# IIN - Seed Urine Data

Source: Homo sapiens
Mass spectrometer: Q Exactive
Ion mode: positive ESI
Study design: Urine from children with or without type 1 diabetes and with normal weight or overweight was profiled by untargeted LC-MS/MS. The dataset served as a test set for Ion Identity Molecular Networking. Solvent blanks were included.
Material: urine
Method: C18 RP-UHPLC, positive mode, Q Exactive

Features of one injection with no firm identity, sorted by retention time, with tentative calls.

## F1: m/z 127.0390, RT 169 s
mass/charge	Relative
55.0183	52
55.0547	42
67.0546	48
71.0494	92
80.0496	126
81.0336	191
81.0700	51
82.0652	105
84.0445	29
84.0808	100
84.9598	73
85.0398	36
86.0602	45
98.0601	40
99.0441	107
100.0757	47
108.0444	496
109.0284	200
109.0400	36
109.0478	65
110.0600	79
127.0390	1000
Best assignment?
Neutral losses: H2O to 109.0284, CO to 99.0441, CH2O2 to 81.0336. Small ions: 109.0284 C6H5O2+, 99.0441 C5H7O2+, 85.0398 C3H5N2O+, 81.0336 C5H5O+, 71.0494 C4H7O+, 67.0546 C5H7+, 55.0547 C4H7+, 55.0183 C3H3O+. No confident formula. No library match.

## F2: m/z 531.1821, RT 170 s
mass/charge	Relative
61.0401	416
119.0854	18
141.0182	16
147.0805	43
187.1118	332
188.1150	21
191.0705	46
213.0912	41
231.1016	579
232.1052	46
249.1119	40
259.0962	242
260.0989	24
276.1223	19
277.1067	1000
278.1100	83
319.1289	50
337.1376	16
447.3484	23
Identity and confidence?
Ranked ion formulas (unconfirmed): C22H31N2O13+ 0.48. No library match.

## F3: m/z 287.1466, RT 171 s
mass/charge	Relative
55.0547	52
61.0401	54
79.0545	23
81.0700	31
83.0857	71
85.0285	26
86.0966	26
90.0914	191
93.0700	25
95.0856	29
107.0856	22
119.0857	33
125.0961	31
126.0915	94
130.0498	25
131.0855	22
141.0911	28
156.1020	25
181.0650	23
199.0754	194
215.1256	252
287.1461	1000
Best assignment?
Small ions: 156.1020 C8H14NO2+, 131.0855 C10H11+, 126.0915 C7H12NO+, 125.0961 C8H13O+, 119.0857 C9H11+, 107.0856 C8H11+, 95.0856 C7H11+, 93.0700 C7H9+, 90.0914 C4H12NO+, 86.0966 C5H12N+, 85.0285 C4H5O2+, 83.0857 C6H11+, 81.0700 C6H9+, 79.0545 C6H7+, 55.0547 C4H7+. No confident formula. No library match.

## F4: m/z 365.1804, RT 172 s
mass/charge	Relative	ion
69.0703	67	C5H9+
72.0811	93
81.0700	106	C6H9+
85.0285	79	C4H5O2+
88.0395	78
93.0699	212	C7H9+
95.0856	392	C7H11+
99.0804	153	C6H11O+
100.0758	125
107.0856	351	C8H11+
109.1013	87	C8H13+
113.0961	66	C7H13O+
120.0806	84
135.1168	618	C10H15+
141.0182	118	C6H5O4+
153.1275	1000	C10H17O+
154.1307	70
155.1067	118	C9H15O2+
169.1339	113
170.1541	72
173.1173	211	C9H17O3+
189.0905	70	C12H13O2+
What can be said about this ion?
C16H29O9+; most likely C16H28O9 as [M+H]+. No structure assigned. (p = 0.86)

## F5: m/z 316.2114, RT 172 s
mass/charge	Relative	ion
60.0812	136	C3H10N+
67.0546	35
81.0701	57	C6H9+
85.0285	178	C4H5O2+
95.0856	620	C7H11+
99.0805	63	C6H11O+
109.1013	36
113.0961	1000	C7H13O+
114.0662	32
114.0996	33
116.0706	122	C5H10NO2+
122.0270	41
123.1168	40	C9H15+
127.1116	34
129.0658	69
130.0499	99	C5H8NO3+
144.1019	48	C7H14NO2+
147.0764	68
149.1326	53	C11H17+
155.1068	66	C9H15O2+
257.1383	77	C13H21O5+ loss of C3H9N
316.2118	965	C16H30NO5+ (precursor)
What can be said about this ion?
C16H30NO5+; most likely C16H29NO5 as [M+H]+. No structure assigned. (p = 0.87)

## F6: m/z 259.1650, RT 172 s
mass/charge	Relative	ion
67.0546	11
83.0605	144	C4H7N2+
84.0445	237	C4H6NO+
85.1012	18
95.0855	265	C7H11+
101.0709	83	C4H9N2O+
102.0550	18
113.0960	34
129.0658	361	C5H9N2O2+
130.0499	1000	C5H8NO3+
130.1226	130	C7H16NO+
131.0535	22
147.0764	369	C5H11N2O3+
241.1546	16
242.1386	19
259.1653	24	C12H23N2O4+ (precursor)
Best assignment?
[M+H]+ of C12H22N2O4; a weak lead is 4-methylhexanoylglutamine, CCC(C)CCC(=O)NC(CCC(N)=O)C(=O)O or something close to it. (p = 0.53).
Chance of each structure for C12H22N2O4 [M+H]+: Gln-C7:0, CCCCCCC(=O)NC(CCC(N)=O)C(=O)O 0.30 | 4-methylhexanoylglutamine, CCC(C)CCC(=O)NC(CCC(N)=O)C(=O)O 0.14 | CC(C)CCCC(=O)NC(CCC(N)=O)C(=O)O (in silico) 0.04 | other 0.52

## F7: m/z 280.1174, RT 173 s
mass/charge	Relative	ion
87.0441	324	C4H7O2+
98.0601	36
103.0542	37
110.0713	42
115.0390	186	C5H7O3+
120.0808	1000	C8H10N+
121.0842	47
121.1010	40	C9H13+
131.0491	80	C9H7O+
149.0597	39
151.0479	71
152.0321	73
166.0863	421	C9H12NO2+
169.0585	101
188.1070	101	C12H14NO+ loss of C2H4O4
216.1021	833	C13H14NO2+ loss of CH2O2 + H2O
217.1056	63
234.1127	53	C13H16NO3+ loss of CH2O2
244.0967	155	C14H14NO3+ loss of 2 H2O
245.1379	99
262.1073	89	C14H16NO4+ loss of H2O
264.1203	53
Which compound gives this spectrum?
[M+H]+ of C14H17NO5; best candidate, uncertain: 5-[[(1S)-1-carboxy-2-phenylethyl]amino]-5-oxopentanoic acid, O=C(O)CCCC(=O)NC(Cc1ccccc1)C(=O)O. (p = 0.60).
Chance of each structure for C14H17NO5 [M+H]+: 5-[[(1S)-1-carboxy-2-phenylethyl]amino]-5-oxopentanoic acid, O=C(O)CCCC(=O)NC(Cc1ccccc1)C(=O)O 0.60 | other 0.40

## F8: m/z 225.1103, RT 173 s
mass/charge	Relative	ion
69.0700	70	C5H9+
85.0285	543	C4H5O2+
91.0540	88	C7H7+
93.0696	71	C7H9+
95.0856	110	C7H11+
105.0696	102	C8H9+
111.0441	279	C6H7O2+
114.0663	103
119.0854	188	C9H11+
123.0798	75	C8H11O+
133.1012	97	C10H13+ loss of H5NaO4
147.0806	182	C10H11O+ loss of H7NaO3
150.0914	524
161.0962	353
165.0905	98	C10H13O2+ loss of H5NaO2
166.0859	115
178.0982	232
179.1053	117
180.1013	77
181.1337	90
189.0902	131
225.1085	1000	C10H18NaO4+ (precursor)
Identity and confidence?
C10H18NaO4+; most likely C10H18O4 as [M+Na]+. No structure assigned. This ion alone may not settle the call. (p = 0.81)

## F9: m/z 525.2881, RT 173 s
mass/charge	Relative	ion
61.8910	26
84.0813	33
114.0660	38
130.0493	41
133.0649	478	C9H9O+
177.0546	239	C10H9O3+
189.0908	34	C12H13O2+
190.1681	32
195.0653	293	C10H11O4+
199.8889	34
281.1481	41
287.1043	47
301.0843	39
315.1223	352
333.1925	35
409.2251	38
525.2878	1000	C22H46NaO12+ (precursor)
Best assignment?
[M+Na]+ of C22H46O12, probably undecaethylene glycol, OCCOCCOCCOCCOCCOCCOCCOCCOCCOCCOCCO. This ion alone may not settle the call. (p = 0.80)

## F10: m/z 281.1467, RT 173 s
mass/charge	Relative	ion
59.0495	14	C3H7O+
72.0810	29	C4H10N+
85.0285	31	C4H5O2+
87.0441	48	C4H7O2+
98.0600	48	C5H8NO+
110.0713	64
115.0390	29	C5H7O3+
120.0808	143	C8H10N+
121.0844	17
123.0529	24	C4H8N2NaO+
124.0368	23	C4H7NNaO2+
151.0478	161	C5H8N2NaO2+
152.0318	148	C5H7NNaO3+
156.0769	30
166.0864	44	C9H12NO2+
169.0584	220	C5H10N2NaO3+
216.1021	106
217.1057	28
236.1273	24
244.0970	17
264.1204	128	C12H19NNaO4+ loss of NH3
281.1468	1000	C12H22N2NaO4+ (precursor)
Annotation?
[M+Na]+ of C12H22N2O4; probably Gln-C7:0, CCCCCCC(=O)NC(CCC(N)=O)C(=O)O or a near isomer. (p = 0.78)

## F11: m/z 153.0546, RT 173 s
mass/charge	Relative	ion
69.0338	11
71.0494	15
77.0131	14
79.0544	17
81.0700	13
89.0232	13
93.0699	25
95.0491	24
107.0166	10
107.0491	1000	C7H7O+ loss of CH2O2
107.0855	32
108.0443	14
108.0524	43
110.0601	61
111.0440	27
122.0236	11
126.0550	41
135.0552	12
136.0394	30
136.0758	12
Annotation?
C8H9O3+; most likely C8H8O3 as [M+H]+. No structure assigned. (p = 0.79).
Chance of each structure for C8H8O3 [M+H]+: 4-hydroxyphenylacetic acid, O=C(O)Cc1ccc(O)cc1 0.23 | 3-Hydroxyphenylacetic acid, O=C(O)Cc1cccc(O)c1 0.07 | 2,4'-dihydroxyacetophenone, O=C(CO)c1ccc(O)cc1 0.04 | other 0.66

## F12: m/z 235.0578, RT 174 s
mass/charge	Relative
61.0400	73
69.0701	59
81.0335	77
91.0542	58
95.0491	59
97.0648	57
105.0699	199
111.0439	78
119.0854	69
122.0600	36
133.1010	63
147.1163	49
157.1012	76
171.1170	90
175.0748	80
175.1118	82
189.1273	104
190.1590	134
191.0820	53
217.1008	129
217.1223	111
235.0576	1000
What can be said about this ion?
Tentative composition C10H12NaO5+. This scan alone may not settle the call.

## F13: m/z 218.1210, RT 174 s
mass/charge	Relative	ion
55.0184	42	C3H3O+
55.0547	222	C4H7+
67.0546	70	C5H7+
69.0702	68	C5H9+
76.0395	1000	C2H6NO2+
79.0544	51	C6H7+
81.0700	217	C6H9+
83.0856	97	C6H11+
95.0490	40
95.0855	178	C7H11+
97.0647	37
97.1012	527	C7H13+
107.0855	71	C8H11+
123.0804	192	C8H11O+ loss of C2H9NOS
125.0961	384	C8H13O+ loss of C2H7NOS
141.0911	86	C8H13O2+ loss of C2H7NS
154.1224	35
172.0760	41
176.0707	103
200.0708	38
200.1282	188
201.0943	38
Annotation?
Tentative composition C10H20NO2S+. This scan alone may not settle the call. (p = 0.68)

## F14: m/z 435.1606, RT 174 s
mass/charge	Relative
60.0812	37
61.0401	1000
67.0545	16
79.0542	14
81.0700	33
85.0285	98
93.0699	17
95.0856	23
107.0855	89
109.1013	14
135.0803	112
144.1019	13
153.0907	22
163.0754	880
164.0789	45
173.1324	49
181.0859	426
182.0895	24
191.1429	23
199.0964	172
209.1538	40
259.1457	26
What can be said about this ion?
Ranked ion formulas (unconfirmed): C17H27N2O11+ 0.81. Top candidate: [M+H]+ of C17H26N2O11. Assuming C17H27N2O11+: peaks explained: 199.0964 C10H15O4+, 181.0859 C10H13O3+, 173.1324 C13H17+, 163.0754 C10H11O2+, 135.0803 C9H11O+, 107.0855 C8H11+, 85.0285 C4H5O2+. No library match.

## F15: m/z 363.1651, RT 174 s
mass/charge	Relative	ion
67.0546	37
69.0702	29
71.0494	47	C4H7O+
71.0858	34
81.0700	91	C6H9+
85.0285	42	C4H5O2+
91.0542	38
93.0699	45	C7H9+
99.0804	37
105.0700	33
107.0856	66	C8H11+
109.1012	157	C8H13+
123.1167	105	C9H15+
133.1011	229	C10H13+
141.1273	795	C9H17O+
142.1309	41
151.1118	164	C10H15O+
169.1223	1000	C10H17O2+
170.1265	63
187.1328	51	C10H19O3+
221.0928	30
303.1296	26
Which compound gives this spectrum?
C16H27O9+; most likely C16H26O9 as [M+H]+. No structure assigned. (p = 0.86)

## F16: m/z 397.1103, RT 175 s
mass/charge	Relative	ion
61.0401	260
85.0284	35
97.1011	60	C7H13+
109.1011	45	C8H13+
114.0664	32
115.0575	30
119.0854	38
125.0960	98	C8H13O+
133.1009	78	C10H13+
137.0963	43	C9H13O+
138.0995	25
141.0182	32
141.1273	161	C9H17O+
143.1069	44	C8H15O2+
151.1119	52	C10H15O+
169.1222	449	C10H17O2+
187.1332	58	C10H19O3+
201.1124	35
203.1088	39
205.1434	34
221.0786	1000	C10H14NaO4+
222.0816	59
Best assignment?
C16H22NaO10+; most likely C16H22O10 as [M+Na]+. No structure assigned. (p = 0.86)

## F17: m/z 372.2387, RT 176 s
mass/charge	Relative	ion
60.0812	144	C3H10N+
67.0545	40	C5H7+
72.0810	53	C4H10N+
81.0700	48	C6H9+
85.0285	131	C4H5O2+
85.0649	130	C5H9O+
91.0542	71	C7H7+
93.0699	149	C7H9+
105.0700	81	C8H9+
107.0855	62	C8H11+
109.1011	38	C8H13+
114.0662	96
123.1167	50	C9H15+
133.1011	738	C10H13+
134.1048	35
144.1017	81	C7H14NO2+
151.1118	199	C10H15O+
169.1224	253	C10H17O2+
193.1226	106	C12H17O2+
210.1487	62	C12H20NO2+
211.1326	52	C12H19O3+
372.2381	1000	C19H34NO6+ (precursor)
What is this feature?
C19H34NO6+; most likely C19H33NO6 as [M+H]+. No structure assigned. This scan alone may not settle the call. (p = 0.71)

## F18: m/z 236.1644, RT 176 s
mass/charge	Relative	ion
61.0401	98
67.0546	89	C5H7+
69.0701	91	C5H9+
81.0700	117	C6H9+
93.0697	57	C7H9+
95.0855	311	C7H11+
105.0698	105	C8H9+
107.0856	75	C8H11+
109.1012	386	C8H13+
119.0853	51	C9H11+
120.0808	119	C8H10N+
121.1011	128	C9H13+
123.0806	49	C8H11O+
123.1166	83	C9H15+
134.0963	408	C9H12N+
137.1324	54	C10H17+ loss of C4H5NO2
155.1066	170	C9H15O2+ loss of C5H7N
173.1174	388
177.1274	101	C12H17O+ loss of C2H5NO
190.1589	1000	C13H20N+ loss of CH2O2
191.1626	62
236.1643	689	C14H22NO2+ (precursor)
What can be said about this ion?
[M+H]+ of C14H21NO2; a weak lead is 2-(pentylamino)-3-phenylpropanoic acid, CCCCCNC(Cc1ccccc1)C(=O)O or something close to it. (p = 0.50).
Chance of each structure for C14H21NO2 [M+H]+: 2-(pentylamino)-3-phenylpropanoic acid, CCCCCNC(Cc1ccccc1)C(=O)O 0.35 | 2-(3-methylbutylamino)-3-phenylpropanoic acid, CC(C)CCNC(Cc1ccccc1)C(=O)O 0.17 | other 0.48

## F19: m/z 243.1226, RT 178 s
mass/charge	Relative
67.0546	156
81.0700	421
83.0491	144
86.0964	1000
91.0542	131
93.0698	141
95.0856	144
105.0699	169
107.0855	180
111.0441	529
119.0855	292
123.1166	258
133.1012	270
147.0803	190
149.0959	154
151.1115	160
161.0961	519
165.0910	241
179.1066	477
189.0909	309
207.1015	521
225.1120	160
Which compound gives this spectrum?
Neutral losses: 2 H2O to 207.1015, 3 H2O to 189.0909, CH2O2 + H2O to 179.1066, C6H10O5 to 81.0700. Small ions: 149.0959 C10H13O+, 133.1012 C10H13+, 123.1166 C9H15+, 119.0855 C9H11+, 111.0441 C6H7O2+, 107.0855 C8H11+, 105.0699 C8H9+, 95.0856 C7H11+, 93.0698 C7H9+, 91.0542 C7H7+, 86.0964 C5H12N+, 83.0491 C5H7O+, 81.0700 C6H9+, 67.0546 C5H7+. No confident formula. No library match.

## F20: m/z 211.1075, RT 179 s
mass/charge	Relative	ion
70.0654	248	C4H8N+
81.0700	21	C6H9+
83.0492	13	C5H7O+
86.0600	135	C4H8NO+
91.0540	13	C7H7+
93.0698	21	C7H9+
98.0600	54	C5H8NO+
105.0699	14	C8H9+
107.0856	19	C8H11+
109.0648	13	C7H9O+
111.0440	22	C6H7O2+
114.0549	68	C5H8NO2+ loss of C5H7NO
119.0854	15	C9H11+ loss of CH4N2O3
133.1010	33
135.0804	14	C9H11O+ loss of CH4N2O2
147.1167	27
151.0389	27	C8H7O3+ loss of C2H8N2
151.1116	19
175.1116	18
193.1219	16
194.0928	17
211.1076	1000	C10H15N2O3+ (precursor)
What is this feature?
[M+H]+ of C10H14N2O3; a weak lead is Cyclic-Pro-hyp, O=C1C2CC(O)CN2C(=O)C2CCCN12 or something close to it. Likely class: Carboxylic acids and derivatives. (p = 0.50).
Chance of each structure for C10H14N2O3 [M+H]+: Cyclic-Pro-hyp, O=C1C2CC(O)CN2C(=O)C2CCCN12 0.33 | other 0.67

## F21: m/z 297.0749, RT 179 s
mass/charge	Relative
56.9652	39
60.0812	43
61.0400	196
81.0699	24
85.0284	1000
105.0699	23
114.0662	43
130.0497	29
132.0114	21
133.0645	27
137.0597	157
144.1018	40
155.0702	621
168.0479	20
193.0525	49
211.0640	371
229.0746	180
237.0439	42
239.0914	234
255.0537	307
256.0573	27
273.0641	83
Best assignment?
Small ions: 155.0702 C8H11O3+, 85.0284 C4H5O2+. Ranked ion formulas (unconfirmed): C9H17N2O7S+ 0.32. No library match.

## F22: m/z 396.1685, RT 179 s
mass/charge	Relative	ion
55.0546	27
61.0110	57	C2H5S+
69.0337	15
83.0856	53	C6H11+
85.0285	54	C4H5O2+
97.1011	196	C7H13+
100.0756	31
107.0855	25
113.0232	27
115.0575	47	C6H11S+
125.0960	358	C8H13O+
126.0994	15
131.0337	18
141.0180	25
143.1066	141	C8H15O2+
159.0285	16
169.1334	17
203.1099	1000	C10H19O2S+
204.1132	52
220.1366	265	C10H22NO2S+
379.1423	24
396.1686	30	C16H30NO8S+ (precursor)
What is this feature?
Tentative composition C16H30NO8S+. (p = 0.78)
